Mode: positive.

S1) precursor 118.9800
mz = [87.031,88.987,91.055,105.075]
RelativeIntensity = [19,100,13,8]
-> Likely inorganic or metal-containing ion. A better scan would help confirm this. Retention time: 773 s.

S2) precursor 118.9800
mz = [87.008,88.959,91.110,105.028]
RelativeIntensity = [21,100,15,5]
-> Likely inorganic or metal-containing ion. A better scan would help confirm this. Retention time: 774 s.

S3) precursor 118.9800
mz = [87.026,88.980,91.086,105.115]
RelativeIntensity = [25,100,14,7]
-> Likely inorganic or metal-containing ion. A better scan would help confirm this. Retention time: 776 s.

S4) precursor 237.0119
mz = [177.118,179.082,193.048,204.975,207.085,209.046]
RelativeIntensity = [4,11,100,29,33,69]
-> Likely inorganic or metal-containing ion. A better scan would help confirm this. Retention time: 777 s.

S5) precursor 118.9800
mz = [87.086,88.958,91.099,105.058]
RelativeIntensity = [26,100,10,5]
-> Likely inorganic or metal-containing ion. A better scan would help confirm this. Retention time: 778 s.

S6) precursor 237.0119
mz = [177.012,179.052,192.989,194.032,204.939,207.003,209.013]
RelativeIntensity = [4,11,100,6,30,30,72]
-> Likely inorganic or metal-containing ion. A better scan would help confirm this. Retention time: 778 s.

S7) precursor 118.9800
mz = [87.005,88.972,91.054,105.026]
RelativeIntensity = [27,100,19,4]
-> Likely inorganic or metal-containing ion. A better scan would help confirm this. Retention time: 779 s.

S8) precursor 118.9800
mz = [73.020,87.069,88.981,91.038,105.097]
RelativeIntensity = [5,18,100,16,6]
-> Likely inorganic or metal-containing ion. A better scan would help confirm this. Retention time: 780 s.

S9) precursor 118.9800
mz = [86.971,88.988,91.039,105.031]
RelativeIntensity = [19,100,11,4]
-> Likely inorganic or metal-containing ion. A better scan would help confirm this. Retention time: 781 s.

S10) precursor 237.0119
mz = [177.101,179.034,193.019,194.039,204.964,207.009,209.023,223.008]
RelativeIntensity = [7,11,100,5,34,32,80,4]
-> Likely inorganic or metal-containing ion. A better scan would help confirm this. Retention time: 782 s.

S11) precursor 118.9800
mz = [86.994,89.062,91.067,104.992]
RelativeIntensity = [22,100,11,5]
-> Likely inorganic or metal-containing ion. A better scan would help confirm this. Retention time: 784 s.

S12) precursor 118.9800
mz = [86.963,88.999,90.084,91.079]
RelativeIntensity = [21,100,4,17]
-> Likely inorganic or metal-containing ion. A better scan would help confirm this. Retention time: 785 s.

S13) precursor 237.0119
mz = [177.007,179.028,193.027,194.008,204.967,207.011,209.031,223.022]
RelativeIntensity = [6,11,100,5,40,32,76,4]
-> Likely inorganic or metal-containing ion. A better scan would help confirm this. Retention time: 786 s.

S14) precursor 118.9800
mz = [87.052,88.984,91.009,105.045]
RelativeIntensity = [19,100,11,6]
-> Likely inorganic or metal-containing ion. A better scan would help confirm this. Retention time: 787 s.

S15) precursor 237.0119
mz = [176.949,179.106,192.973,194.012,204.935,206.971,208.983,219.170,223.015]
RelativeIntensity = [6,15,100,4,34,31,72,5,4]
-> Likely inorganic or metal-containing ion. A better scan would help confirm this. Retention time: 787 s.

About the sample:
Source: Homo sapiens
Mass spectrometer: LTQ Orbitrap Velos (Thermo Scientific)
Study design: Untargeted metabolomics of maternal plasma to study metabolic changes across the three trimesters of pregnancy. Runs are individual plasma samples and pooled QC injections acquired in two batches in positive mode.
Sample: material: maternal plasma
Data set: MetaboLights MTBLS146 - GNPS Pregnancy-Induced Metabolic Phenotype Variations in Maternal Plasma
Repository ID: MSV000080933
